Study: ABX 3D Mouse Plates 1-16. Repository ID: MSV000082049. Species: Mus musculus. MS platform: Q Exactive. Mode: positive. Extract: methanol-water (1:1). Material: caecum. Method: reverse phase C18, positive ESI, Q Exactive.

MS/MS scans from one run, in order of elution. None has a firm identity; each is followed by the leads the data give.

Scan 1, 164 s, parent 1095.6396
70.0654;1000 "C4H8N+"|84.0809;156 "C5H10N+"|86.0965;936 "C5H12N+"|129.1021;201|147.1130;218 "C6H15N2O2+"|169.0970;126 "C8H13N2O2+"|183.1493;647 "C10H19N2O+"|199.1803;417 "C11H23N2O+"|203.1020;171 "C8H15N2O4+"|211.1442;520 "C11H19N2O2+"|215.1392;113 "C10H19N2O3+"|226.1552;199 "C11H20N3O2+"|227.1746;206 "C12H23N2O2+"|231.0976;313 "C9H15N2O5+"|244.1657;489 "C11H22N3O3+"|302.1342;257 "C12H20N3O6+"|325.1864;389|358.2094;122
Result: Ion formula probably C50H87N12O15+. Likely class: Polypeptides. Estimated probability 0.89.

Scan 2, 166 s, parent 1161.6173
70.0654;801 "C4H8N+"|74.0603;490 "C3H8NO+"|86.0965;1000 "C5H12N+"|129.1022;478|147.1129;374 "C6H15N2O2+"|157.0972;276 "C7H13N2O2+"|167.0815;417|173.0921;688 "C7H13N2O3+"|197.1282;511|215.1393;961 "C10H19N2O3+"|225.1235;376|243.1336;364 "C11H19N2O4+"|268.1291;616|286.1758;330|308.1602;502|326.1708;538|397.2082;350|563.2870;276
Result: Ion formula probably C50H89N12O17S+. Estimated probability 0.53.

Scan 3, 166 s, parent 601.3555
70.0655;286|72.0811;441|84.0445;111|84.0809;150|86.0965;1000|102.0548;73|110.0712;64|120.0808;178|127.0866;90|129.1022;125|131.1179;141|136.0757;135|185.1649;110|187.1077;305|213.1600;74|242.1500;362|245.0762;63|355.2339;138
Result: Fragments with one fitting formula: 136.0757 C8H10NO+, 131.1179 C6H15N2O+, 127.0866 C6H11N2O+, 120.0808 C8H10N+, 110.0712 C5H8N3+, 102.0548 C4H8NO2+, 86.0965 C5H12N+, 84.0809 C5H10N+, 84.0445 C4H6NO+, 72.0811 C4H10N+, 70.0655 C4H8N+. Ranked ion formulas (unconfirmed): C27H49N6O9+ (score 0.46, explains 100%).

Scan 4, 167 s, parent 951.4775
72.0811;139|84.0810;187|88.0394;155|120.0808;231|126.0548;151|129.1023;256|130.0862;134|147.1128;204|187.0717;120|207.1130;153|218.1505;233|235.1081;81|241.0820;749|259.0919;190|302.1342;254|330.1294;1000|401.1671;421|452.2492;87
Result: Fragments with one fitting formula: 147.1128 C6H15N2O2+, 130.0862 C6H12NO2+, 126.0548 C6H8NO2+, 120.0808 C8H10N+, 88.0394 C3H6NO2+, 84.0810 C5H10N+, 72.0811 C4H10N+.

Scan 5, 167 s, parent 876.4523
60.0448;99 "C2H6NO+"|70.0654;384 "C4H8N+"|72.0812;96 "C4H10N+"|74.0603;114 "C3H8NO+"|86.0965;1000 "C5H12N+"|101.0711;200 "C4H9N2O+"|129.0659;123 "C5H9N2O2+"|129.1024;105|141.0657;103 "C6H9N2O2+"|145.0606;253 "C5H9N2O3+"|171.0766;97 "C7H11N2O3+"|171.1123;106 "C8H15N2O2+"|186.0871;198 "C7H12N3O3+"|213.1229;92 "C10H17N2O3+"|228.0980;222 "C9H14N3O4+"|243.1093;98|322.1494;98|436.1913;116
Result: Likely formula C37H63N11O12 ([M+Na]+, ion C37H63N11NaO12+). Another ion of the same compound would help confirm this. Estimated probability 0.83.

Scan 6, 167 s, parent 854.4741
70.0655;589 "C4H8N+"|72.0810;135 "C4H10N+"|84.0443;448 "C4H6NO+"|86.0965;1000 "C5H12N+"|101.0710;496 "C4H9N2O+"|110.0715;401 "C5H8N3+"|129.0659;370 "C5H9N2O2+"|155.0816;232 "C7H11N2O2+"|169.1330;226 "C9H17N2O+"|187.1076;372 "C8H15N2O3+"|197.1286;381 "C10H17N2O2+"|200.1028;714 "C8H14N3O3+"|200.1392;688 "C9H18N3O2+"|226.0830;242|228.1343;452 "C10H18N3O3+"|243.1092;349|314.1483;135|356.1944;130 "C16H22N9O+"
Result: Likely formula C37H63N11O12 ([M+H]+, ion C37H64N11O12+). Estimated probability 0.88.

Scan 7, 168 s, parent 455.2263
70.0655;289 "C4H8N+"|72.0810;139 "C4H10N+"|84.0446;101 "C4H6NO+"|84.0809;96 "C5H10N+"|86.0965;385 "C5H12N+"|102.0549;49 "C4H8NO2+"|110.0713;125 "C5H8N3+"|120.0807;143 "C8H10N+"|129.1024;62|136.0761;55 "C8H10NO+"|150.0527;33 "C6H9NNaO2+"|188.0681;172 "C9H11NNaO2+"|211.1055;144 "C8H16N2NaO3+"|312.1683;117 "C16H23N3NaO2+"|340.1646;36|358.1740;401 "C17H25N3NaO4+ (loss of C5H7NO)"|359.1783;40|455.2264;1000 "C22H32N4NaO5+ (precursor)"
Result: Likely formula C22H32N4O5 ([M+Na]+, ion C22H32N4NaO5+). Estimated probability 0.88.

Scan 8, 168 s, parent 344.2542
70.0655;106 "C4H8N+"|72.0811;479 "C4H10N+"|86.0965;1000 "C5H12N+"|185.1649;473 "C10H21N2O+"|199.1804;99 "C11H23N2O+"|213.1599;141 "C11H21N2O2+"|245.1865;53 "C12H25N2O3+ (loss of C5H9NO)"
Result: [M+H]+ of C17H33N3O4; a weak lead is Val-Leu-Ile, CCC(C)C(NC(=O)C(CC(C)C)NC(=O)C(N)C(C)C)C(=O)O or something close to it. Likely class: Polypeptides. Estimated probability 0.52.
Ranked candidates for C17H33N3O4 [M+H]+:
Val-Ile-Ile, CCC(C)C(NC(=O)C(NC(=O)C(N)C(C)C)C(C)CC)C(=O)O (0.06)
Val-Ile-Leu, CCC(C)C(NC(=O)C(N)C(C)C)C(=O)NC(CC(C)C)C(=O)O (0.04)
Val-Leu-Ile, CCC(C)C(NC(=O)C(CC(C)C)NC(=O)C(N)C(C)C)C(=O)O (0.03)
not listed (0.87)

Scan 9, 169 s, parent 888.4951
70.0654;326 "C4H8N+"|72.0810;1000 "C4H10N+"|84.0809;244 "C5H10N+"|86.0965;907 "C5H12N+"|115.0862;100 "C5H11N2O+"|129.1023;258|130.0653;117 "C9H8N+"|143.0815;96 "C6H11N2O2+"|147.1132;193 "C6H15N2O2+"|159.0916;794 "C10H11N2+"|187.1081;117 "C8H15N2O3+"|204.1340;357 "C8H18N3O3+"|211.1436;116 "C11H19N2O2+"|216.0978;110 "C8H14N3O4+"|226.1201;109 "C12H18O4+•"|269.1249;103|287.1335;96|390.2147;316
Result: Ion formula probably C41H66N11O11+. Estimated probability 0.65.

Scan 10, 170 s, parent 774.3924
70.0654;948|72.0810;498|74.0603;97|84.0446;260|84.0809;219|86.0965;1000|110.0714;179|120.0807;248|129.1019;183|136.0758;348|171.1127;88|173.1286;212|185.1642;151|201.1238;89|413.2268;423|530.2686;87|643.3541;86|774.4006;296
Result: Fragments with one fitting formula: 173.1286 C8H17N2O2+, 171.1127 C8H15N2O2+, 136.0758 C8H10NO+, 120.0807 C8H10N+, 110.0714 C5H8N3+, 86.0965 C5H12N+, 84.0809 C5H10N+, 84.0446 C4H6NO+, 74.0603 C3H8NO+, 72.0810 C4H10N+, 70.0654 C4H8N+.

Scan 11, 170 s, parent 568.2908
70.0654;474 "C4H8N+"|72.0811;209 "C4H10N+"|84.0444;102 "C4H6NO+"|84.0809;159 "C5H10N+"|86.0965;494 "C5H12N+"|102.0550;73 "C4H8NO2+"|110.0713;509 "C5H8N3+"|120.0806;183 "C8H10N+"|129.1022;112|136.0758;238 "C8H10NO+"|157.1334;79 "C8H17N2O+"|162.1028;95 "C9H12N3+"|166.0612;234 "C7H8N3O2+"|207.1122;84 "C11H15N2O2+"|209.1040;146 "C9H13N4O2+"|235.1192;1000 "C11H15N4O2+"|306.1558;150 "C14H20N5O3+"|568.2927;91 "C25H42N7O6S+ (precursor)"
Result: Ion formula probably C25H42N7O6S+. Estimated probability 0.67.
Ranked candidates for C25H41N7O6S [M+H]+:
CCC(C)C(NC(=O)C(C)NC(=O)C(Cc1cnc[nH]1)NC(=O)C1CCCN1)C(=O)NC(CCSC)C(=O)O (in silico) (0.09)
CSCCC(NC(=O)C(CC(C)C)NC(=O)C(C)NC(=O)C(Cc1cnc[nH]1)NC(=O)C1CCCN1)C(=O)O (in silico) (0.03)
not listed (0.88)

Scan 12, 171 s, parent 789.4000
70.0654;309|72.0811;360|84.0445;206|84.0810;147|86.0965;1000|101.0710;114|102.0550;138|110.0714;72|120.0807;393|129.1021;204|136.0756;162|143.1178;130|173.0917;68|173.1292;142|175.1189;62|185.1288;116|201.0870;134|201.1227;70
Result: Fragments with one fitting formula: 173.0917 C7H13N2O3+, 143.1178 C7H15N2O+, 136.0756 C8H10NO+, 120.0807 C8H10N+, 110.0714 C5H8N3+, 102.0550 C4H8NO2+, 101.0710 C4H9N2O+, 86.0965 C5H12N+, 84.0810 C5H10N+, 84.0445 C4H6NO+, 72.0811 C4H10N+, 70.0654 C4H8N+.

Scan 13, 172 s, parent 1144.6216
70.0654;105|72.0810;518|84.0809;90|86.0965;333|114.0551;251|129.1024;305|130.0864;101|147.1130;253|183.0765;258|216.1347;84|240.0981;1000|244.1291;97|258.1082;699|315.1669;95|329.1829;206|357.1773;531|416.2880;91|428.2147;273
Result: Fragments with one fitting formula: 147.1130 C6H15N2O2+, 130.0864 C6H12NO2+, 114.0551 C5H8NO2+, 86.0965 C5H12N+, 84.0809 C5H10N+, 72.0810 C4H10N+, 70.0654 C4H8N+.

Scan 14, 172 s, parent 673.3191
70.0655;603 "C4H8N+"|72.0811;747 "C4H10N+"|84.0445;195 "C4H6NO+"|84.0809;239 "C5H10N+"|86.0965;1000 "C5H12N+"|110.0714;177 "C5H8N3+"|120.0808;787 "C8H10N+"|129.1023;271|136.0757;546 "C8H10NO+"|193.0970;498 "C10H13N2O2+"|201.1230;164 "C9H17N2O3+"|207.1129;281 "C11H15N2O2+"|221.0926;205 "C11H13N2O3+"|235.1071;165 "C12H15N2O3+"|247.1444;152 "C14H19N2O2+"|290.1135;310 "C14H16N3O4+"|308.1232;195 "C14H18N3O5+"|437.1823;132
Result: Ion formula probably C32H45N6O10+. Another ion of the same compound would help confirm this. Estimated probability 0.75.

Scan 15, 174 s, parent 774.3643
70.0655;851 "C4H8N+"|72.0811;724 "C4H10N+"|84.0446;283 "C4H6NO+"|84.0807;166 "C5H10N+"|86.0965;688 "C5H12N+"|101.0711;99 "C4H9N2O+"|102.0549;107 "C4H8NO2+"|110.0714;111 "C5H8N3+"|120.0808;1000 "C8H10N+"|136.0759;898 "C8H10NO+"|173.1287;111 "C8H17N2O2+"|193.0974;605 "C10H13N2O2+"|201.1235;222 "C9H17N2O3+"|207.1129;452 "C11H15N2O2+"|221.0923;374 "C11H13N2O3+"|235.1079;245 "C12H15N2O3+"|290.1140;409|308.1243;231
Result: Ion formula probably C36H52N7O12+. Estimated probability 0.55.

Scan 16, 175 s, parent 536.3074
70.0654;341 "C4H8N+"|72.0811;330 "C4H10N+"|84.0445;359 "C4H6NO+"|84.0810;125 "C5H10N+"|86.0965;1000 "C5H12N+"|101.0710;438 "C4H9N2O+"|102.0550;140 "C4H8NO2+"|110.0713;154 "C5H8N3+"|120.0808;633 "C8H10N+"|129.1021;161|136.0759;142 "C8H10NO+"|143.1179;206 "C7H15N2O+"|166.0863;207 "C9H12NO2+"|197.1283;216 "C10H17N2O2+"|233.1652;224 "C14H21N2O+"|261.1595;178 "C15H21N2O2+"|276.1331;187|277.1168;148
Result: Likely formula C26H41N5O7 ([M+H]+, ion C26H42N5O7+). Likely class: Carboxylic acids and derivatives. Estimated probability 0.84.

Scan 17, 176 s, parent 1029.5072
70.0654;790 "C4H8N+"|84.0809;185 "C5H10N+"|104.0528;526 "C4H10NS+"|120.0808;691 "C8H10N+"|129.1022;566|130.0862;160 "C6H12NO2+"|147.1128;237 "C6H15N2O2+"|171.1131;198 "C8H15N2O2+"|181.0972;190|206.1001;299|248.1600;367 "C10H22N3O4+"|251.1213;1000|279.1153;379|282.1448;144|288.1349;256|349.2100;159 "C15H25N8O2+"|350.1539;190|446.2627;314
Result: Ion formula probably C48H73N10O13S+. Estimated probability 0.72.
Ranked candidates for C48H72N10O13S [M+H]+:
CSCCC(N)C(=O)NC(Cc1ccccc1)C(=O)NC(C)C(=O)NC(CO)C(=O)NC(Cc1ccccc1)C(=O)N1CCCC1C(=O)NC(C(=O)NC(C(=O)NC(CCCCN)C(=O)O)C(C)O)C(C)O (in silico) (0.12)
not listed (0.88)

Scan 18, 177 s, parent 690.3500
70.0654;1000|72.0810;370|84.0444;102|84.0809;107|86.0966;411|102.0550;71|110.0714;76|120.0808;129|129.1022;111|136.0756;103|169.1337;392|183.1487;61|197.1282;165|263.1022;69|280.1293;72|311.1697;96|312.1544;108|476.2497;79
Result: Fragments with one fitting formula: 169.1337 C9H17N2O+, 136.0756 C8H10NO+, 120.0808 C8H10N+, 110.0714 C5H8N3+, 102.0550 C4H8NO2+, 86.0966 C5H12N+, 84.0809 C5H10N+, 84.0444 C4H6NO+, 72.0810 C4H10N+, 70.0654 C4H8N+.

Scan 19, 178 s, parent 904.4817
70.0654;1000 "C4H8N+"|72.0810;131 "C4H10N+"|74.0602;123 "C3H8NO+"|84.0809;127 "C5H10N+"|86.0965;822 "C5H12N+"|110.0714;123 "C5H8N3+"|136.0757;293 "C8H10NO+"|157.0972;135 "C7H13N2O2+"|167.0812;122|173.0921;296 "C7H13N2O3+"|190.0523;115|197.1288;448|251.1065;251|268.1661;407|286.1760;376|339.2035;115|357.2134;301|435.1899;580
Result: Likely formula C39H69N9O13S ([M+H]+, ion C39H70N9O13S+). Estimated probability 0.81.

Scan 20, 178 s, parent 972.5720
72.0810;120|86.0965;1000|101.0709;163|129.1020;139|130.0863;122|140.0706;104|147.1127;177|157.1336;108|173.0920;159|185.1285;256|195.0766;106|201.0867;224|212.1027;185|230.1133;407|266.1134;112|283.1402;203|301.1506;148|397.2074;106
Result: Fragments with one fitting formula: 173.0920 C7H13N2O3+, 157.1336 C8H17N2O+, 147.1127 C6H15N2O2+, 140.0706 C7H10NO2+, 130.0863 C6H12NO2+, 101.0709 C4H9N2O+, 86.0965 C5H12N+, 72.0810 C4H10N+.

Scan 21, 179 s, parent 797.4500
70.0654;1000 "C4H8N+"|72.0811;772 "C4H10N+"|84.0445;116 "C4H6NO+"|84.0808;125 "C5H10N+"|86.0965;863 "C5H12N+"|110.0714;432 "C5H8N3+"|120.0809;189 "C8H10N+"|136.0757;390 "C8H10NO+"|147.0766;276 "C5H11N2O3+"|167.0816;152 "C8H11N2O2+"|200.1397;120 "C9H18N3O2+"|209.1401;161 "C10H17N4O+"|212.1029;854 "C9H14N3O3+"|214.1192;269 "C9H16N3O3+"|229.1552;114 "C11H21N2O3+"|260.1609;154|325.1881;219|471.2562;427
Result: Likely formula C35H60N10O11 ([M+H]+, ion C35H61N10O11+). Likely class: Polypeptides. Estimated probability 0.75.

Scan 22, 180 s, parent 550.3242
70.0654;342 "C4H8N+"|72.0811;586 "C4H10N+"|74.0603;103 "C3H8NO+"|84.0446;129 "C4H6NO+"|84.0810;92 "C5H10N+"|86.0965;1000 "C5H12N+"|101.0710;106 "C4H9N2O+"|110.0713;293 "C5H8N3+"|120.0807;233 "C8H10N+"|136.0759;91 "C8H10NO+"|145.0972;468 "C6H13N2O2+"|166.0862;247 "C9H12NO2+"|173.0922;445 "C7H13N2O3+"|185.1648;479 "C10H21N2O+"|209.1398;127 "C10H17N4O+"|213.1597;308 "C11H21N2O2+"|296.1967;123 "C15H26N3O3+"|314.2064;119 "C15H28N3O4+"
Result: Likely formula C27H43N5O7 ([M+H]+, ion C27H44N5O7+). Likely class: Carboxylic acids and derivatives. Estimated probability 0.74.

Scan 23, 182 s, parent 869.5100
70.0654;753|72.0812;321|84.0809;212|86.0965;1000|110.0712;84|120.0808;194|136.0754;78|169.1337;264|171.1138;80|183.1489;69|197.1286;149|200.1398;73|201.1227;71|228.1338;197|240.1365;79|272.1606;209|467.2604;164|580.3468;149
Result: Fragments with one fitting formula: 169.1337 C9H17N2O+, 136.0754 C8H10NO+, 120.0808 C8H10N+, 110.0712 C5H8N3+, 86.0965 C5H12N+, 84.0809 C5H10N+, 72.0812 C4H10N+, 70.0654 C4H8N+.

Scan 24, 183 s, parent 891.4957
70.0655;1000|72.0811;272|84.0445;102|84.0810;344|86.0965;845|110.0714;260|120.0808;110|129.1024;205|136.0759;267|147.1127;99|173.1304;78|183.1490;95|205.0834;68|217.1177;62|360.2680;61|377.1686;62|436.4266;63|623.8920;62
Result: Fragments with one fitting formula: 147.1127 C6H15N2O2+, 136.0759 C8H10NO+, 120.0808 C8H10N+, 110.0714 C5H8N3+, 86.0965 C5H12N+, 84.0810 C5H10N+, 84.0445 C4H6NO+, 72.0811 C4H10N+, 70.0655 C4H8N+.

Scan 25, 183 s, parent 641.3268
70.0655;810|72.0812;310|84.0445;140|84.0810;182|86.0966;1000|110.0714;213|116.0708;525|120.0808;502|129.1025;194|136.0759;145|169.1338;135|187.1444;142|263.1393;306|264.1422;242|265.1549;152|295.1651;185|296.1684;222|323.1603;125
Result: Fragments with one fitting formula: 169.1338 C9H17N2O+, 136.0759 C8H10NO+, 120.0808 C8H10N+, 116.0708 C5H10NO2+, 110.0714 C5H8N3+, 86.0966 C5H12N+, 84.0810 C5H10N+, 84.0445 C4H6NO+, 72.0812 C4H10N+, 70.0655 C4H8N+.
